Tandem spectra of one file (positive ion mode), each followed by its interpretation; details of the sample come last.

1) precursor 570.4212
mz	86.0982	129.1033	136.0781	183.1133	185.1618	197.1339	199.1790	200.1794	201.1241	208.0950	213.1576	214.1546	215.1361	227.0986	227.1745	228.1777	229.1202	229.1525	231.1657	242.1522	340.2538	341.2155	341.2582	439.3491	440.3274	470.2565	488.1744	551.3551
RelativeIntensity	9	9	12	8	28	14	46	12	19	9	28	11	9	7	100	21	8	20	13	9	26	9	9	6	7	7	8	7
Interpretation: Best ion formula, uncertain: C29H56N5O6+. (p = 0.59). Retention 4.4 min.
Possible structures for C29H55N5O6 [M+H]+ (probability): 0.07 CC(C)CC(N)C(=O)NC(C(=O)NC(CC(C)C)C(=O)NC(CC(C)C)C(=O)NC(CC(C)C)C(=O)O)C(C)C | 0.06 CCC(C)C(N)C(=O)NC(C(=O)NC(C(=O)NC(C(=O)NC(C(=O)O)C(C)C)C(C)CC)C(C)CC)C(C)CC | 0.05 CCC(C)C(NC(=O)C(N)CC(C)C)C(=O)NC(C(=O)NC(C(=O)NC(C(=O)O)C(C)C)C(C)CC)C(C)CC (in silico) | 0.03 CCC(C)C(NC(=O)C(N)CC(C)C)C(=O)NC(CC(C)C)C(=O)NC(CC(C)C)C(=O)NC(C(=O)O)C(C)C (in silico) | 0.79 something else
Peaks: 183.1133 C9H15N2O2+ | 201.1241 C9H17N2O3+ | 214.1546 C10H20N3O2+ | 227.0986 C5H15N4O6+ | 227.1745 C12H23N2O2+ | 340.2538 C13H34N5O5+ | 439.3491 C20H47N4O6+ loss of C9H9N | 440.3274 C27H42N3O2+ loss of C2H14N2O4

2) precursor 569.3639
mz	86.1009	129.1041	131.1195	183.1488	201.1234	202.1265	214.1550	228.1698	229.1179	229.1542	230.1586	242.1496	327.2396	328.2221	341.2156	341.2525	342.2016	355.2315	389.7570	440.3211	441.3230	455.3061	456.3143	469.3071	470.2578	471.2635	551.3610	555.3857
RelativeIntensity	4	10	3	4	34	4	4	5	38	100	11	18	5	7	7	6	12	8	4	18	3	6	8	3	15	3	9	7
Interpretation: Best ion formula, uncertain: C27H49N6O7+. This scan alone may not settle the call. (p = 0.80). Retention 4.5 min.
Peaks: 183.1488 C10H19N2O+ | 201.1234 C9H17N2O3+ | 228.1698 C11H22N3O2+ | 229.1179 C10H17N2O4+ | 229.1542 C11H21N2O3+ | 242.1496 C11H20N3O3+ | 327.2396 C16H31N4O3+ | 328.2221 C16H30N3O4+ | 341.2525 C17H33N4O3+ | 342.2016 C16H28N3O5+ | 440.3211 C22H42N5O4+ loss of C5H7NO3 | 470.2578 C21H36N5O7+ loss of C6H13N

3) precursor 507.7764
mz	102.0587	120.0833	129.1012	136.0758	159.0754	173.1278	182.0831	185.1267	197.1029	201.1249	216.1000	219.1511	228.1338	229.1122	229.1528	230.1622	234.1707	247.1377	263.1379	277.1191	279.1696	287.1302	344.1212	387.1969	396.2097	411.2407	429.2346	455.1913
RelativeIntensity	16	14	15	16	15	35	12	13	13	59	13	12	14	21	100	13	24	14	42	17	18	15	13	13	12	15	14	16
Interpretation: Small ions: 159.0754 C6H11N2O3+, 136.0758 C8H10NO+. Often a marker: 136.0758 (tyrosine immonium); isomers are possible. Retention 3.8 min.

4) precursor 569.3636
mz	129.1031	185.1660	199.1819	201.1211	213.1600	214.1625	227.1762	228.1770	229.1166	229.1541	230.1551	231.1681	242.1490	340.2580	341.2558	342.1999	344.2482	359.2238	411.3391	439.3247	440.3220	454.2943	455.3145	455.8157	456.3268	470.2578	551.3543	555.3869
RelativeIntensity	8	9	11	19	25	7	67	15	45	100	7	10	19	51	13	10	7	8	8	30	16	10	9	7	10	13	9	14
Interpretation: Best ion formula, uncertain: C27H49N6O7+. This scan alone may not settle the call. (p = 0.76). Retention 4.5 min.
Peaks: 213.1600 C11H21N2O2+ | 227.1762 C12H23N2O2+ | 229.1541 C11H21N2O3+ | 242.1490 C11H20N3O3+ | 340.2580 C18H34N3O3+ | 359.2238 C11H31N6O7+ | 440.3220 C22H42N5O4+ loss of C5H7NO3 | 455.3145 C25H39N6O2+ loss of C2H10O5 | 470.2578 C21H36N5O7+ loss of C6H13N | 551.3543 C27H47N6O6+ loss of H2O

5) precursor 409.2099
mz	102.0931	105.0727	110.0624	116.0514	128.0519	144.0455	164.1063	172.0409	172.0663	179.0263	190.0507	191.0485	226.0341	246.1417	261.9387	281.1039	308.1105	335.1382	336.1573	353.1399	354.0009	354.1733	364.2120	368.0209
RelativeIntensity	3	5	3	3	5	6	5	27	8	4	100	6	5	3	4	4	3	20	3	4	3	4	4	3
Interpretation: Ion C24H29N2O4+, likely [M+H]+ of C24H28N2O4; structure open. This scan alone may not settle the call. (p = 0.74). Retention 5.5 min.
Peaks: 164.1063 C10H14NO+ | 190.0507 C10H8NO3+ | 335.1382 C20H19N2O3+ loss of C4H10O

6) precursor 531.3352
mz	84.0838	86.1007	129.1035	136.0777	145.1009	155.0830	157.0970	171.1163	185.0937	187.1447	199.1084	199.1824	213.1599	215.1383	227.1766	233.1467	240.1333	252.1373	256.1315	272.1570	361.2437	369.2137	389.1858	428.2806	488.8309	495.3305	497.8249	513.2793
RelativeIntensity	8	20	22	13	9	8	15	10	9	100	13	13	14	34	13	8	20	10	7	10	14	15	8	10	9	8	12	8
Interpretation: Small ions: 171.1163 C13H15+, 145.1009 C11H13+. Retention 4.2 min.

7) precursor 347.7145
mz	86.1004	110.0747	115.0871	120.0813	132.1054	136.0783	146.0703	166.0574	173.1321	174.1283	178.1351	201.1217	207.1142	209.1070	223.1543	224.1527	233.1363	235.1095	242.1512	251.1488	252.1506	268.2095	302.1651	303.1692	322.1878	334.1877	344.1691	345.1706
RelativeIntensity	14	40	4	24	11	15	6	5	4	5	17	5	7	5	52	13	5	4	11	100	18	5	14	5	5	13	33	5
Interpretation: Small ions: 146.0703 C8H8N3+, 120.0813 C8H10N+. Often a marker: 120.0813 (phenylalanine immonium); isomers are possible. Retention 3.7 min.

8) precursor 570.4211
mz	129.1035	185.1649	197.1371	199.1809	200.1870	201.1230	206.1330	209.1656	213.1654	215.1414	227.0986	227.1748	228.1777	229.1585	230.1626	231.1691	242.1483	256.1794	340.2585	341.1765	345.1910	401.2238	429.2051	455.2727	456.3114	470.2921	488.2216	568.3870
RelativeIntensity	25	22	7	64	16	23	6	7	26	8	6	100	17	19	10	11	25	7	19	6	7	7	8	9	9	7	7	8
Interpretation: Best ion formula, uncertain: C29H56N5O6+. (p = 0.59). Retention 4.4 min.
Peaks: 185.1649 C10H21N2O+ | 199.1809 C11H23N2O+ | 201.1230 C9H17N2O3+ | 209.1656 C12H21N2O+ | 227.0986 C5H15N4O6+ | 227.1748 C12H23N2O2+ | 229.1585 C16H21O+ | 231.1691 C11H23N2O3+ | 242.1483 C11H20N3O3+ | 256.1794 C16H22N3+ | 340.2585 C18H34N3O3+

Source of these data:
Species: Homo sapiens
Instrument: maXis
Method: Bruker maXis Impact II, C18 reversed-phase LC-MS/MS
Extract: ethyl acetate and methanol
Clinical group: cystic fibrosis
Material: sputum
Study: Longitudinal CF Sputum Samples
